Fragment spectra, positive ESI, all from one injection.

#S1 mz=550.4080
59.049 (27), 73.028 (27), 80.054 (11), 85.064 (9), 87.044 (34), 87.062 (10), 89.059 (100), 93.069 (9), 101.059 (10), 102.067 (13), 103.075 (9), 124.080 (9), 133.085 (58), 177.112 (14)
By mass alone: 103.075 C5H11O2+, 101.059 C5H9O2+, 93.069 C7H9+, 89.059 C4H9O2+, 87.044 C4H7O2+, 85.064 C5H9O+, 73.028 C3H5O2+, 59.049 C3H7O+. RT = 1111 s

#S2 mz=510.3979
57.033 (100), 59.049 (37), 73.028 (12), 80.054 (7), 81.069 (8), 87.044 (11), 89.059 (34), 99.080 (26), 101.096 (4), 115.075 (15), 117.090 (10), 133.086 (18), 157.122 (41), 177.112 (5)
C26H56NO8+; most likely C26H52O8 as [M+NH4]+. No structure assigned. RT = 1112 s.
Peak assignments: 177.112 = C8H17O4+; 157.122 = C9H17O2+; 117.090 = C6H13O2+; 115.075 = C6H11O2+; 99.080 = C6H11O+; 89.059 = C4H9O2+; 87.044 = C4H7O2+; 81.069 = C6H9+; 73.028 = C3H5O2+; 59.049 = C3H7O+; 57.033 = C3H5O+

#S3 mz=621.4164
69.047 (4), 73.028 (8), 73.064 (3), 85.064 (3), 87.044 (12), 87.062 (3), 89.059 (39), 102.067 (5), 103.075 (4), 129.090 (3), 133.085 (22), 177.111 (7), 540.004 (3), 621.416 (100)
C30H62NaO11+; most likely C30H62O11 as [M+Na]+. No structure assigned. Another ion of the same compound would help confirm this. RT = 1112 s.
Peak assignments: 621.416 = precursor; 177.111 = C8H17O4+; 129.090 = C7H13O2+; 103.075 = C5H11O2+; 89.059 = C4H9O2+; 87.044 = C4H7O2+; 85.064 = C5H9O+; 73.064 = C4H9O+; 73.028 = C3H5O2+

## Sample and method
Sample origin: Archangium primigenium
Acquired on: Orbitrap Fusion
Method: Orbitrap Fusion
Title: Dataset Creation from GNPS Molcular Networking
